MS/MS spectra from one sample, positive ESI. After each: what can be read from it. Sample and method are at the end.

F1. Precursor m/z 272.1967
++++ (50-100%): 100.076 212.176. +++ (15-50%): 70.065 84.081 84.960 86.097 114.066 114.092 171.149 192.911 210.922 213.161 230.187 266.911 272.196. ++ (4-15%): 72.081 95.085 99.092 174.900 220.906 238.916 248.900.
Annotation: [M+H]+ of C13H25N3O3; best candidate, uncertain: N-[4-[3-acetamidopropyl(acetyl)amino]butyl]acetamide, CC(=O)NCCCCN(CCCNC(C)=O)C(C)=O. Likely class: Carboxylic acids and derivatives. Confidence 0.55. RT 60 s.
Peak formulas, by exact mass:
- 70.065 C4H8N+
- 72.081 C4H10N+
- 84.081 C5H10N+
- 86.097 C5H12N+
- 95.085 C7H11+
- 99.092 C5H11N2+
- 100.076 C5H10NO+
- 114.066 C4H8N3O+
- 114.092 C6H12NO+
- 171.149 C9H19N2O+
- 212.176 C11H22N3O+ (C2H4O2 lost)
- 213.161 C11H21N2O2+ (C2H5NO lost)
- 230.187 C11H24N3O2+ (C2H2O lost)
- 272.196 C13H26N3O3+ precursor
Possible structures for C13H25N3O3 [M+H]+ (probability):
- N-[4-[3-acetamidopropyl(acetyl)amino]butyl]acetamide, CC(=O)NCCCCN(CCCNC(C)=O)C(C)=O (55%)
- something else (45%)

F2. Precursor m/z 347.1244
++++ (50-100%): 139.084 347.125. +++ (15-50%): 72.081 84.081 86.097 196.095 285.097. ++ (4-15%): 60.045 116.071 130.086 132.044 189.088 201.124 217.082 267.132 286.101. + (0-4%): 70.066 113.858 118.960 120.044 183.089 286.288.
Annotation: Low-mass fragments fit 130.086 C6H12NO2+, 116.071 C5H10NO2+, 86.097 C5H12N+, 84.081 C5H10N+, 72.081 C4H10N+, 60.045 C2H6NO+. Often a marker: 86.097 (leucine or isoleucine immonium), 84.081 (lysine or pipecolate immonium); isomers are possible. RT 54 s.

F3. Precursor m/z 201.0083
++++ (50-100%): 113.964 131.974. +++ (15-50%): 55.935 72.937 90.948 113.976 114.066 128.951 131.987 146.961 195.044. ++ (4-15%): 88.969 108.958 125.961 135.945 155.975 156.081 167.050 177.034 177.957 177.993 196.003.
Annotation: Likely inorganic or metal-containing ion. Confidence 0.80. RT 62 s.

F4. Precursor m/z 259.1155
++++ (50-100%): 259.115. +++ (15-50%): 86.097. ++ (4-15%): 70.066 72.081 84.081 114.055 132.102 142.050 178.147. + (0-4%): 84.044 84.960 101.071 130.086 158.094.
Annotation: Low-mass fragments fit 130.086 C6H12NO2+, 114.055 C5H8NO2+, 101.071 C4H9N2O+, 86.097 C5H12N+, 84.081 C5H10N+, 84.044 C4H6NO+, 72.081 C4H10N+, 70.066 C4H8N+. Often a marker: 86.097 (leucine or isoleucine immonium), 84.081 (lysine or pipecolate immonium), 70.066 (proline immonium); isomers are possible. RT 56 s.

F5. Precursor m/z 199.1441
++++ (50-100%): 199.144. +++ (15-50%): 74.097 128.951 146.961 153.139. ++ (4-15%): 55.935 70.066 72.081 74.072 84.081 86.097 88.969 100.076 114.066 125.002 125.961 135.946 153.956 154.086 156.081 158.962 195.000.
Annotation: Ion formula probably C10H19N2O2+. This ion alone may not settle the call. RT 59 s.

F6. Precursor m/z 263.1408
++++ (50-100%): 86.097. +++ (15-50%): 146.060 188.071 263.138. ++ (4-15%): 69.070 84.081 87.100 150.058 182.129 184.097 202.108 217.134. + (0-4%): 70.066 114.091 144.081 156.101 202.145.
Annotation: [M+H]+ of C11H22N2O3S; a weak lead is H-Ile-Met-OH, CCC(C)C(N)C(=O)NC(CCSC)C(=O)O or something close to it. Likely class: Carboxylic acids and derivatives. Confidence 0.70. RT 53 s.
Peak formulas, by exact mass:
- 69.070 C5H9+
- 84.081 C5H10N+
- 86.097 C5H12N+
- 150.058 C5H12NO2S+
- 184.097 C9H14NO3+ (C2H9NS lost)
Possible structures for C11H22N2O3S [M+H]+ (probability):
- H-Ile-Met-OH, CCC(C)C(N)C(=O)NC(CCSC)C(=O)O (45%)
- Leu-met, CSCCC(NC(=O)C(N)CC(C)C)C(=O)O (5%)
- something else (50%)

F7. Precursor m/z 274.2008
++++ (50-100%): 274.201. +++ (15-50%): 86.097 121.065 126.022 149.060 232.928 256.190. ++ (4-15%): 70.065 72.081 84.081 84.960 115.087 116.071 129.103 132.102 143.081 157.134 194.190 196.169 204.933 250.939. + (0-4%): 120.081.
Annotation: Ion formula probably C14H28NO4+. A better scan would help confirm this. Confidence 0.77. RT 59 s.
Peak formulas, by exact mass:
- 70.065 C4H8N+
- 72.081 C4H10N+
- 84.081 C5H10N+
- 86.097 C5H12N+
- 116.071 C5H10NO2+
- 120.081 C8H10N+
- 121.065 C8H9O+
- 132.102 C6H14NO2+
- 149.060 C9H9O2+
- 194.190 C13H24N+ (CH4O4 lost)
- 196.169 C12H22NO+ (C2H6O3 lost)
- 256.190 C14H26NO3+ (H2O lost)
- 274.201 C14H28NO4+ precursor

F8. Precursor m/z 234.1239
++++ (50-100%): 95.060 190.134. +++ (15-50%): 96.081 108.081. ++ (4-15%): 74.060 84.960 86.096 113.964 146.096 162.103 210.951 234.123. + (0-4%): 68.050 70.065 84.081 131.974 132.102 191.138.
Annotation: Ion formula probably C12H16N3O2+. Confidence 0.65. RT 57 s.
Peak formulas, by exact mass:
- 74.060 C3H8NO+
- 86.096 C5H12N+
- 95.060 C5H7N2+
- 96.081 C6H10N+
- 108.081 C7H10N+
- 146.096 C10H12N+ (C2H4N2O2 lost)
- 162.103 C9H12N3+ (C3H4O2 lost)
- 190.134 C11H16N3+ (CO2 lost)
- 234.123 C12H16N3O2+ precursor
Possible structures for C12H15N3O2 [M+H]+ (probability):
- Cc1ccc(C)n1C(Cc1cnc[nH]1)C(=O)O (41%)
- Cc1cc(C(=O)O)c(C)n1CCc1cnc[nH]1 (9%)
- something else (50%)

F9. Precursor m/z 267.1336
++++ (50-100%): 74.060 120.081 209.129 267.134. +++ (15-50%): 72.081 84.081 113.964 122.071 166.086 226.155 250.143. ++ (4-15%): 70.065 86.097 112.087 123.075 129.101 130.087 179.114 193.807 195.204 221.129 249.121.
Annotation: [M+H]+ of C13H18N2O4; a weak lead is H-Thr-Phe-OH, CC(O)C(N)C(=O)NC(Cc1ccccc1)C(=O)O or something close to it. Likely class: Carboxylic acids and derivatives. Confidence 0.51. RT 59 s.
Peak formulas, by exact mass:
- 70.065 C4H8N+
- 72.081 C4H10N+
- 74.060 C3H8NO+
- 84.081 C5H10N+
- 86.097 C5H12N+
- 120.081 C8H10N+
- 130.087 C6H12NO2+
- 166.086 C9H12NO2+
- 209.129 C11H17N2O2+ (C2H2O2 lost)
- 221.129 C12H17N2O2+ (CH2O2 lost)
- 267.134 C13H19N2O4+ precursor
Possible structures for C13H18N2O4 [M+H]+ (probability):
- H-Thr-Phe-OH, CC(O)C(N)C(=O)NC(Cc1ccccc1)C(=O)O (51%)
- something else (49%)

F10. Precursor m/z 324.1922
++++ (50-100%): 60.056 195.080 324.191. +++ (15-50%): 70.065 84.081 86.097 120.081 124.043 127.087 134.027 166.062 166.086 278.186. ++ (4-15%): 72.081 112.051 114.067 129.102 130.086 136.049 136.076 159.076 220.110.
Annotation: Ion C16H26N3O4+, likely [M+H]+ of C16H25N3O4; structure open. A better scan would help confirm this. Confidence 0.81. RT 60 s.
Peak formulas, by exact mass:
- 70.065 C4H8N+
- 72.081 C4H10N+
- 84.081 C5H10N+
- 86.097 C5H12N+
- 112.051 C4H6N3O+
- 114.067 C4H8N3O+
- 120.081 C8H10N+
- 127.087 C6H11N2O+
- 129.102 C6H13N2O+
- 130.086 C6H12NO2+
- 136.076 C8H10NO+
- 159.076 C6H11N2O3+
- 166.062 C7H8N3O2+
- 166.086 C9H12NO2+
- 195.080 C14H11O+
- 220.110 C13H16O3+•
- 278.186 C15H24N3O2+ (CH2O2 lost)
- 324.191 C16H26N3O4+ precursor

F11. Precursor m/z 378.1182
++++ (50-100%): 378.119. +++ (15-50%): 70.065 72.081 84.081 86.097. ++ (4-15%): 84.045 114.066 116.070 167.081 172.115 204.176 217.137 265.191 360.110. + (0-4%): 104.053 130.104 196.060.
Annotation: Low-mass fragments fit 116.070 C5H10NO2+, 86.097 C5H12N+, 84.081 C5H10N+, 84.045 C4H6NO+, 72.081 C4H10N+, 70.065 C4H8N+. Often a marker: 86.097 (leucine or isoleucine immonium), 84.081 (lysine or pipecolate immonium), 84.045 (glutamate or glutamine fragment); isomers are possible. RT 62 s.

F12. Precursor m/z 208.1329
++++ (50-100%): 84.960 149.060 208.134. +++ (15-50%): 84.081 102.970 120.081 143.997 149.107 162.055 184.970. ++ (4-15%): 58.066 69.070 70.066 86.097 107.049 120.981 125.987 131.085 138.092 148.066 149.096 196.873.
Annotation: Ion formula probably C12H18NO2+. Much of the strong signal is not assigned to this ion. RT 56 s.

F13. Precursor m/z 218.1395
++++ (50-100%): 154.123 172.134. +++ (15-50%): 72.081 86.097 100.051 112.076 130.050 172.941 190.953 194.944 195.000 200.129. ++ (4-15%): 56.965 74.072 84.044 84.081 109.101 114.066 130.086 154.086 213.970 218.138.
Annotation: Ion formula probably C10H20NO4+. Likely class: Carboxylic acids and derivatives. Confidence 0.90. RT 58 s.
Peak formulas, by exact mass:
- 72.081 C4H10N+
- 84.044 C4H6NO+
- 84.081 C5H10N+
- 86.097 C5H12N+
- 109.101 C8H13+
- 112.076 C6H10NO+
- 130.050 C5H8NO3+ (C5H12O lost)
- 130.086 C6H12NO2+ (C4H8O2 lost)
- 154.086 C8H12NO2+ (C2H8O2 lost)
- 154.123 C9H16NO+ (CH2O2 + H2O lost)
- 172.134 C9H18NO2+ (CH2O2 lost)
- 200.129 C10H18NO3+ (H2O lost)
- 218.138 C10H20NO4+ precursor

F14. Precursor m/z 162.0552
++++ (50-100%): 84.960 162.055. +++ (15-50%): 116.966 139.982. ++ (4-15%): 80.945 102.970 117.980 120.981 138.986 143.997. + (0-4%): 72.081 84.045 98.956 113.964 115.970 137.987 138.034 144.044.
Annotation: Likely magnesium adduct ion: MgC3H12N3OS+. Confidence 0.56. RT 58 s.

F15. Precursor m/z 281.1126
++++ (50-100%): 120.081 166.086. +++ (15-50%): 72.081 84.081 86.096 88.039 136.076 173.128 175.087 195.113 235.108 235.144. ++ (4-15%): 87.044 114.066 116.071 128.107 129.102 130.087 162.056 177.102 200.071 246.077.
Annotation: Likely Asp-Phe, NC(CC(=O)O)C(=O)NC(Cc1ccccc1)C(=O)O or a close isomer (C13H16N2O5, [M+H]+). Likely class: Carboxylic acids and derivatives. Confidence 0.80. RT 55 s.
Peak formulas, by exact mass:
- 72.081 C4H10N+
- 84.081 C5H10N+
- 86.096 C5H12N+
- 87.044 C4H7O2+
- 88.039 C3H6NO2+
- 116.071 C5H10NO2+
- 120.081 C8H10N+
- 128.107 C7H14NO+
- 129.102 C6H13N2O+
- 130.087 C6H12NO2+
- 136.076 C8H10NO+
- 162.056 C9H8NO2+
- 166.086 C9H12NO2+
- 175.087 C10H11N2O+
- 177.102 C10H13N2O+
- 195.113 C10H15N2O2+ (C3H2O3 lost)
- 200.071 C12H10NO2+ (CH7NO3 lost)
- 235.108 C12H15N2O3+ (CH2O2 lost)
- 246.077 C13H12NO4+ (H2O + NH3 lost)
Possible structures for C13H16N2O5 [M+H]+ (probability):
- Asp-Phe, NC(CC(=O)O)C(=O)NC(Cc1ccccc1)C(=O)O (80%)
- something else (20%)
